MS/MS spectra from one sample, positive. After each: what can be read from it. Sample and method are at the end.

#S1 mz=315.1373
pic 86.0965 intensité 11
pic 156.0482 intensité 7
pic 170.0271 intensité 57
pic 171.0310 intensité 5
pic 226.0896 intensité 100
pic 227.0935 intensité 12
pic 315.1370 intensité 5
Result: Formula candidates: C14H23N2O4S+ 0.40. Fragments with one fitting formula: 86.0965 C5H12N+. Eluted at 183 s.

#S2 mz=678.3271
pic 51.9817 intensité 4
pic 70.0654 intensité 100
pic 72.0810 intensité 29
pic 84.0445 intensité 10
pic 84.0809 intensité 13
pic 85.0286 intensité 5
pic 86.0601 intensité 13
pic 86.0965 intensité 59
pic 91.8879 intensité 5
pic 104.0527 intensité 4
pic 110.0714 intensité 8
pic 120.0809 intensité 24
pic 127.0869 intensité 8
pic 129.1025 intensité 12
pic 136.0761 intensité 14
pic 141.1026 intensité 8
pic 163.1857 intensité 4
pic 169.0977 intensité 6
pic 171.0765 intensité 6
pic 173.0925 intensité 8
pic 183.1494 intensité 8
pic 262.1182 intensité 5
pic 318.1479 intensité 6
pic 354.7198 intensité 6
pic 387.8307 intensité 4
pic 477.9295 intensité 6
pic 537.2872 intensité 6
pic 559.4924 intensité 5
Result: C31H48N7O8S+; most likely C31H47N7O8S as [M+H]+. No structure assigned. Eluted at 176 s.
Peak formulas, by exact mass: m/z 70.0654 C4H8N+ | m/z 72.0810 C4H10N+ | m/z 84.0445 C4H6NO+ | m/z 84.0809 C5H10N+ | m/z 85.0286 C4H5O2+ | m/z 86.0601 C4H8NO+ | m/z 86.0965 C5H12N+ | m/z 104.0527 C4H10NS+ | m/z 110.0714 C5H8N3+ | m/z 120.0809 C8H10N+ | m/z 127.0869 C6H11N2O+ | m/z 129.1025 C6H13N2O+ | m/z 136.0761 C8H10NO+ | m/z 141.1026 C7H13N2O+ | m/z 169.0977 C8H13N2O2+ | m/z 171.0765 C7H11N2O3+ | m/z 173.0925 C7H13N2O3+ | m/z 183.1494 C10H19N2O+ | m/z 262.1182 C13H16N3O3+
Chance of each structure for C31H47N7O8S [M+H]+: 11% CSCCC(NC(=O)C(C)NC(=O)C1CCCN1C(=O)C(NC(=O)C(CC(N)=O)NC(=O)C(N)Cc1ccccc1)C(C)C)C(=O)O (in silico) | 89% not listed

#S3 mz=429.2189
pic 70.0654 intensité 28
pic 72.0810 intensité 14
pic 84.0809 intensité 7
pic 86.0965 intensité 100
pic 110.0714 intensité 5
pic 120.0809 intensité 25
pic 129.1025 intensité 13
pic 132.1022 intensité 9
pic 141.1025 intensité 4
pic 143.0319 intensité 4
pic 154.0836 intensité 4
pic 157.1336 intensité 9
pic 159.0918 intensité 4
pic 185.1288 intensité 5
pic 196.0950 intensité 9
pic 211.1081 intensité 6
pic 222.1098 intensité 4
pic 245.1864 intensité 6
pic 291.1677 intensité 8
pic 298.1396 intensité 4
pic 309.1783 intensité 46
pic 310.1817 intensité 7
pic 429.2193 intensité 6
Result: Fragments with one fitting formula: 157.1336 C8H17N2O+, 132.1022 C6H14NO2+, 129.1025 C6H13N2O+, 120.0809 C8H10N+, 110.0714 C5H8N3+, 86.0965 C5H12N+, 84.0809 C5H10N+, 72.0810 C4H10N+, 70.0654 C4H8N+. Eluted at 174 s.

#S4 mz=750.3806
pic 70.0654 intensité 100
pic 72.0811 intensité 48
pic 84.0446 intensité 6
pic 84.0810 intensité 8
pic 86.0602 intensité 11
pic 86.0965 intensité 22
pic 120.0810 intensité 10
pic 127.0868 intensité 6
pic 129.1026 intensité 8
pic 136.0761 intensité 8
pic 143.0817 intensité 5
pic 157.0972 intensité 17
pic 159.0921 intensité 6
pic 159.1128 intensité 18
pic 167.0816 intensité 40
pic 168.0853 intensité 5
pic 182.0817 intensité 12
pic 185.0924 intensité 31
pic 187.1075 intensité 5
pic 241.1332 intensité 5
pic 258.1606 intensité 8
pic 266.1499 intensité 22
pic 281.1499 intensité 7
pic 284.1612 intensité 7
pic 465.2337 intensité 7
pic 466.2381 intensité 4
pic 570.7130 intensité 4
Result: C38H52N7O9+; most likely C38H51N7O9 as [M+H]+. No structure assigned. Eluted at 177 s.
Peak formulas, by exact mass: m/z 70.0654 C4H8N+ | m/z 72.0811 C4H10N+ | m/z 84.0446 C4H6NO+ | m/z 84.0810 C5H10N+ | m/z 86.0602 C4H8NO+ | m/z 86.0965 C5H12N+ | m/z 120.0810 C8H10N+ | m/z 127.0868 C6H11N2O+ | m/z 129.1026 C6H13N2O+ | m/z 136.0761 C8H10NO+ | m/z 143.0817 C6H11N2O2+ | m/z 157.0972 C7H13N2O2+ | m/z 159.0921 C10H11N2+ | m/z 159.1128 C7H15N2O2+ | m/z 167.0816 C8H11N2O2+ | m/z 182.0817 C9H12NO3+ | m/z 185.0924 C8H13N2O3+ | m/z 187.1075 C8H15N2O3+ | m/z 241.1332 C15H17N2O+ | m/z 258.1606 C15H20N3O+ | m/z 266.1499 C13H20N3O3+ | m/z 281.1499 C14H21N2O4+ | m/z 465.2337 C22H33N4O7+ | m/z 466.2381 C31H32NO3+
Chance of each structure for C38H51N7O9 [M+H]+: 11% CC(C)C(N)C(=O)NC(Cc1c[nH]c2ccccc12)C(=O)N1CCCC1C(=O)NC(CO)C(=O)NC(C(=O)NC(Cc1ccc(O)cc1)C(=O)O)C(C)C (in silico) | 4% CC(C)C(NC(=O)C(CO)NC(=O)C1CCCN1C(=O)C(NC(=O)C(N)Cc1c[nH]c2ccccc12)C(C)C)C(=O)NC(Cc1ccc(O)cc1)C(=O)O | 85% not listed

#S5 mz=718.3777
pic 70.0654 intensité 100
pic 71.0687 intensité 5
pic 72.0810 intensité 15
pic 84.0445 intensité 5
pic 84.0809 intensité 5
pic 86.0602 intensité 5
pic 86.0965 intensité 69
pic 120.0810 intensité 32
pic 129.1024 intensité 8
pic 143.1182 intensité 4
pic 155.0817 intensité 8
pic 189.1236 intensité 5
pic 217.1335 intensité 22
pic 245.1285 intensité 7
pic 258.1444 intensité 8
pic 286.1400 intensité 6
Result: Fragments with one fitting formula: 155.0817 C7H11N2O2+, 129.1024 C6H13N2O+, 120.0810 C8H10N+, 86.0965 C5H12N+, 86.0602 C4H8NO+, 84.0809 C5H10N+, 84.0445 C4H6NO+, 72.0810 C4H10N+, 70.0654 C4H8N+. Eluted at 179 s.

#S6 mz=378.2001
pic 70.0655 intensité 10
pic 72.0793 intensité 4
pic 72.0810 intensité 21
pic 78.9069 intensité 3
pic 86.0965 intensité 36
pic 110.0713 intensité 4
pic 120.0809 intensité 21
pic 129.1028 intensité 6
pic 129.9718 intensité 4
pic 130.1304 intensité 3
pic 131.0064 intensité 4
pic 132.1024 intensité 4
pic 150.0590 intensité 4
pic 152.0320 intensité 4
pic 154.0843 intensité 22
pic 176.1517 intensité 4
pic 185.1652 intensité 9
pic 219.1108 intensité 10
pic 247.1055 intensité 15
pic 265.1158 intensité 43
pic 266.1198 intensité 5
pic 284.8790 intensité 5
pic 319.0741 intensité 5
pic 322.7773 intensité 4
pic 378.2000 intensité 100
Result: C17H29N3NaO5+; most likely C17H29N3O5 as [M+Na]+. No structure assigned. Eluted at 180 s.
Peak formulas, by exact mass: m/z 70.0655 C4H8N+ | m/z 72.0810 C4H10N+ | m/z 86.0965 C5H12N+ | m/z 110.0713 C5H8N3+ | m/z 120.0809 C8H10N+ | m/z 129.1028 C6H13N2O+ | m/z 132.1024 C6H14NO2+ | m/z 152.0320 C5H7NNaO3+ | m/z 154.0843 C6H13NNaO2+ | m/z 185.1652 C10H21N2O+ | m/z 219.1108 C10H16N2NaO2+ | m/z 247.1055 C11H16N2NaO3+ | m/z 265.1158 C11H18N2NaO4+ | m/z 378.2000 C17H29N3NaO5+ precursor

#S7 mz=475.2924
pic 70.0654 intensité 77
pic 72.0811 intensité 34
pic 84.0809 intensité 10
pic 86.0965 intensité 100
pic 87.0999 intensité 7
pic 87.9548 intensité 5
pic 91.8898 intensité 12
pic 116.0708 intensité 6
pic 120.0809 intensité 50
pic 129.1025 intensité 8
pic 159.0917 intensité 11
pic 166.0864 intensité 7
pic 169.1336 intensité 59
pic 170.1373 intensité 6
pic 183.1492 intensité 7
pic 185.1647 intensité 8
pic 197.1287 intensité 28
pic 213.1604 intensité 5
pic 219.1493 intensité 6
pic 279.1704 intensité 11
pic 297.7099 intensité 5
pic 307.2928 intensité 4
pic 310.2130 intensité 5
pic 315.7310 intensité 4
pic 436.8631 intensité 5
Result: C25H39N4O5+; most likely C25H38N4O5 as [M+H]+. No structure assigned. This scan alone may not settle the call. Eluted at 181 s.
Peak formulas, by exact mass: m/z 70.0654 C4H8N+ | m/z 72.0811 C4H10N+ | m/z 84.0809 C5H10N+ | m/z 86.0965 C5H12N+ | m/z 116.0708 C5H10NO2+ | m/z 120.0809 C8H10N+ | m/z 129.1025 C6H13N2O+ | m/z 159.0917 C10H11N2+ | m/z 166.0864 C9H12NO2+ | m/z 169.1336 C9H17N2O+ | m/z 183.1492 C10H19N2O+ | m/z 185.1647 C10H21N2O+ | m/z 197.1287 C10H17N2O2+ | m/z 213.1604 C11H21N2O2+ | m/z 219.1493 C13H19N2O+ | m/z 279.1704 C15H23N2O3+ | m/z 310.2130 C16H28N3O3+
Chance of each structure for C25H38N4O5 [M+H]+: 10% CCC(C)C(NC(=O)C1CCCN1C(=O)C(Cc1ccccc1)NC(=O)C(N)C(C)C)C(=O)O (in silico) | 4% CC(C)CC(NC(=O)C1CCCN1C(=O)C(Cc1ccccc1)NC(=O)C(N)C(C)C)C(=O)O (in silico) | 86% not listed

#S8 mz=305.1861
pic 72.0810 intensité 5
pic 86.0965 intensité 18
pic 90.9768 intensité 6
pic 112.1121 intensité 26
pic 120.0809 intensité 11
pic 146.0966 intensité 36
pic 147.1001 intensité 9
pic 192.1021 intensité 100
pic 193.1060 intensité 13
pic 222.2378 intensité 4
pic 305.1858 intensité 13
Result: C17H25N2O3+; most likely C17H24N2O3 as [M+H]+. No structure assigned. Likely class: Carboxylic acids and derivatives. Eluted at 180 s.
Peak formulas, by exact mass: m/z 72.0810 C4H10N+ | m/z 86.0965 C5H12N+ | m/z 112.1121 C7H14N+ | m/z 120.0809 C8H10N+ | m/z 146.0966 C10H12N+ | m/z 192.1021 C11H14NO2+ | m/z 305.1858 C17H25N2O3+ precursor

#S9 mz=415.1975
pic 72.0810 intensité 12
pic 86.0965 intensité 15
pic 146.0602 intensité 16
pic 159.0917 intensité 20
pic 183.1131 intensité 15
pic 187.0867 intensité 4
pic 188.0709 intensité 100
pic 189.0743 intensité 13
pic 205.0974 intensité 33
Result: C21H27N4O5+; most likely C21H26N4O5 as [M+H]+. No structure assigned. Likely class: Carboxylic acids and derivatives. Eluted at 182 s.
Peak formulas, by exact mass: m/z 72.0810 C4H10N+ | m/z 86.0965 C5H12N+ | m/z 146.0602 C9H8NO+ | m/z 159.0917 C10H11N2+ | m/z 183.1131 C9H15N2O2+ | m/z 187.0867 C11H11N2O+ | m/z 188.0709 C11H10NO2+ | m/z 205.0974 C11H13N2O2+
Chance of each structure for C21H26N4O5 [M+H]+: 14% CC(C)C(NC(=O)C1CCC(=O)N1)C(=O)NC(Cc1c[nH]c2ccccc12)C(=O)O (in silico) | 86% not listed

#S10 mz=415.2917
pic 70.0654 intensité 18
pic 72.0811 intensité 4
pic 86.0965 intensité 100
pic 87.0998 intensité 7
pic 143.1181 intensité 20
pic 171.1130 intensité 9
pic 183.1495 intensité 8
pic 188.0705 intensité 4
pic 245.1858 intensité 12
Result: [M+H]+ of C20H38N4O5; a weak lead is CC(C)CC(NC(=O)C(CC(C)C)NC(=O)C(NC(=O)C(C)N)C(C)C)C(=O)O or something close to it. Likely class: Polypeptides. Eluted at 176 s.
Peak formulas, by exact mass: m/z 70.0654 C4H8N+ | m/z 72.0811 C4H10N+ | m/z 86.0965 C5H12N+ | m/z 143.1181 C7H15N2O+ | m/z 171.1130 C8H15N2O2+ | m/z 183.1495 C10H19N2O+ | m/z 188.0705 C11H10NO2+ | m/z 245.1858 C12H25N2O3+

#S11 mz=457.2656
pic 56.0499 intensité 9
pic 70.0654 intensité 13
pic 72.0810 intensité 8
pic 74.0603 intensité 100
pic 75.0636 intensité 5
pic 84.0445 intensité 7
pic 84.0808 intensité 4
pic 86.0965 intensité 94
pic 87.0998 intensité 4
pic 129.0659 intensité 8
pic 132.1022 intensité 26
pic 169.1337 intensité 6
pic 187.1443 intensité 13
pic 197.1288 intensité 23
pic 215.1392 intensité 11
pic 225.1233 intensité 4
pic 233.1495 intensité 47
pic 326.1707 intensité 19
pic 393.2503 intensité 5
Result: C21H37N4O7+; most likely C21H36N4O7 as [M+H]+. No structure assigned. Likely class: Polypeptides. Eluted at 183 s.
Peak formulas, by exact mass: m/z 56.0499 C3H6N+ | m/z 70.0654 C4H8N+ | m/z 72.0810 C4H10N+ | m/z 74.0603 C3H8NO+ | m/z 84.0445 C4H6NO+ | m/z 84.0808 C5H10N+ | m/z 86.0965 C5H12N+ | m/z 129.0659 C5H9N2O2+ | m/z 132.1022 C6H14NO2+ | m/z 169.1337 C9H17N2O+ | m/z 187.1443 C9H19N2O2+ | m/z 197.1288 C10H17N2O2+ | m/z 215.1392 C10H19N2O3+ | m/z 225.1233 C11H17N2O3+ | m/z 233.1495 C10H21N2O4+ | m/z 326.1707 C15H24N3O5+ | m/z 393.2503 C20H33N4O4+

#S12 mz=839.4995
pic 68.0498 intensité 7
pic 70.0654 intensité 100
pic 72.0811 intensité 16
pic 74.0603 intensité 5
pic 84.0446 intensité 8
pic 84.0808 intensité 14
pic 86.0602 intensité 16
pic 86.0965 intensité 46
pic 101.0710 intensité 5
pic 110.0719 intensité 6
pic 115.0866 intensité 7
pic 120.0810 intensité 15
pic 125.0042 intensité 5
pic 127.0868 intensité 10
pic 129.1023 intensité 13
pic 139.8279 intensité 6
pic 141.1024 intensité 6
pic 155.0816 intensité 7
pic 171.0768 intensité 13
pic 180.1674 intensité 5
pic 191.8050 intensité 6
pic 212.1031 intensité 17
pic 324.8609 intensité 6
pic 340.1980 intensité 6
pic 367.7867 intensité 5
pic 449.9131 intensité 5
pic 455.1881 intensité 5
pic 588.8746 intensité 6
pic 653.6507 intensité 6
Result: Fragments with one fitting formula: 171.0768 C7H11N2O3+, 155.0816 C7H11N2O2+, 141.1024 C7H13N2O+, 129.1023 C6H13N2O+, 127.0868 C6H11N2O+, 120.0810 C8H10N+, 115.0866 C5H11N2O+, 86.0965 C5H12N+, 86.0602 C4H8NO+, 84.0808 C5H10N+, 84.0446 C4H6NO+, 74.0603 C3H8NO+, 72.0811 C4H10N+, 70.0654 C4H8N+, 68.0498 C4H6N+. Eluted at 180 s.

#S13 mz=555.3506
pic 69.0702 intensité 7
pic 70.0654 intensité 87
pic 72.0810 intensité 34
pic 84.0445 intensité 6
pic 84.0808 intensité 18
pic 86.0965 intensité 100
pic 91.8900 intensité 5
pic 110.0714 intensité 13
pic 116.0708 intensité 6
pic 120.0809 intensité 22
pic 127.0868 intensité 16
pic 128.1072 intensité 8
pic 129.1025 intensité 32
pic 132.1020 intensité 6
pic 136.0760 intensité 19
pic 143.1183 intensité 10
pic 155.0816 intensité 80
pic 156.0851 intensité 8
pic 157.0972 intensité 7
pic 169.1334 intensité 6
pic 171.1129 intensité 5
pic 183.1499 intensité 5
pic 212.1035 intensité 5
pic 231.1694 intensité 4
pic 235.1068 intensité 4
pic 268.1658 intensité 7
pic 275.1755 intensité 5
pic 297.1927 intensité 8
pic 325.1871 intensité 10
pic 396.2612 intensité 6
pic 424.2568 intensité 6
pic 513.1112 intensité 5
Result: C26H47N6O7+; most likely C26H46N6O7 as [M+H]+. No structure assigned. Eluted at 175 s.
Peak formulas, by exact mass: m/z 69.0702 C5H9+ | m/z 70.0654 C4H8N+ | m/z 72.0810 C4H10N+ | m/z 84.0445 C4H6NO+ | m/z 84.0808 C5H10N+ | m/z 86.0965 C5H12N+ | m/z 110.0714 C5H8N3+ | m/z 116.0708 C5H10NO2+ | m/z 120.0809 C8H10N+ | m/z 127.0868 C6H11N2O+ | m/z 128.1072 C7H14NO+ | m/z 129.1025 C6H13N2O+ | m/z 132.1020 C6H14NO2+ | m/z 136.0760 C8H10NO+ | m/z 143.1183 C7H15N2O+ | m/z 155.0816 C7H11N2O2+ | m/z 157.0972 C7H13N2O2+ | m/z 169.1334 C9H17N2O+ | m/z 171.1129 C8H15N2O2+ | m/z 183.1499 C10H19N2O+ | m/z 212.1035 C9H14N3O3+ | m/z 268.1658 C13H22N3O3+ | m/z 275.1755 C16H23N2O2+ | m/z 297.1927 C14H25N4O3+ | m/z 325.1871 C15H25N4O4+ | m/z 396.2612 C19H34N5O4+ | m/z 424.2568 C20H34N5O5+

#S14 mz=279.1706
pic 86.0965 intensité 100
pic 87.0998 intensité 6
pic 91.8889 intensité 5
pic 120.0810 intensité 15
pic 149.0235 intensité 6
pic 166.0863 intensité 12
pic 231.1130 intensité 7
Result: [M+H]+ of C15H22N2O3; a weak lead is H-Leu-Phe-OH, CC(C)CC(N)C(=O)NC(Cc1ccccc1)C(=O)O or something close to it. Likely class: Carboxylic acids and derivatives. Eluted at 177 s.
Peak formulas, by exact mass: m/z 86.0965 C5H12N+ | m/z 120.0810 C8H10N+ | m/z 149.0235 C8H5O3+ | m/z 166.0863 C9H12NO2+ | m/z 231.1130 C13H15N2O2+
Chance of each structure for C15H22N2O3 [M+H]+: 51% H-Leu-Phe-OH, CC(C)CC(N)C(=O)NC(Cc1ccccc1)C(=O)O | 6% H-Ile-Phe, CCC(C)C(N)C(=O)NC(Cc1ccccc1)C(=O)O | 43% not listed

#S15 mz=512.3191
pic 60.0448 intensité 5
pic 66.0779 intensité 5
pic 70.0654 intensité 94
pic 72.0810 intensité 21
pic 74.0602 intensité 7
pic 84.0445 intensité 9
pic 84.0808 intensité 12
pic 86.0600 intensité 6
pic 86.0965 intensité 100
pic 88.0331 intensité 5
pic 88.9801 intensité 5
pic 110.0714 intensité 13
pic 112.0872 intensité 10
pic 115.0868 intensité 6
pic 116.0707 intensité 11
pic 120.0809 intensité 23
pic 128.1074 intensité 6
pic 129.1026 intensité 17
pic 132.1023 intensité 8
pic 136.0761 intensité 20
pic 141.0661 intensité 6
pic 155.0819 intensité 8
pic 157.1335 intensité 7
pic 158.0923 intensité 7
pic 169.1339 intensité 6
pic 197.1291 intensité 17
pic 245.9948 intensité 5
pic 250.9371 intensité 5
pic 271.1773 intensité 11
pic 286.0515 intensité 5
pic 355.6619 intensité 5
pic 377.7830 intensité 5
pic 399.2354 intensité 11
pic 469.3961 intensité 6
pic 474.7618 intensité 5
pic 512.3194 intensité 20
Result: Fragments with one fitting formula: 169.1339 C9H17N2O+, 158.0923 C6H12N3O2+, 157.1335 C8H17N2O+, 155.0819 C7H11N2O2+, 141.0661 C6H9N2O2+, 136.0761 C8H10NO+, 132.1023 C6H14NO2+, 129.1026 C6H13N2O+, 128.1074 C7H14NO+, 120.0809 C8H10N+, 116.0707 C5H10NO2+, 115.0868 C5H11N2O+, 112.0872 C5H10N3+, 110.0714 C5H8N3+, 86.0965 C5H12N+, 86.0600 C4H8NO+, 84.0808 C5H10N+, 84.0445 C4H6NO+, 74.0602 C3H8NO+, 72.0810 C4H10N+, 70.0654 C4H8N+, 60.0448 C2H6NO+. Eluted at 174 s.

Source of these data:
Organism: Neisseria mucosa
Mass spectrometer: Q Exactive
Preparation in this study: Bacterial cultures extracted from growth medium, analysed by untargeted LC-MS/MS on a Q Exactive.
Sample: treatment: no bile acids (control); material: bacterial culture; time: 72 h; strain: G000186165 | Neisseria mucosa C102
Study: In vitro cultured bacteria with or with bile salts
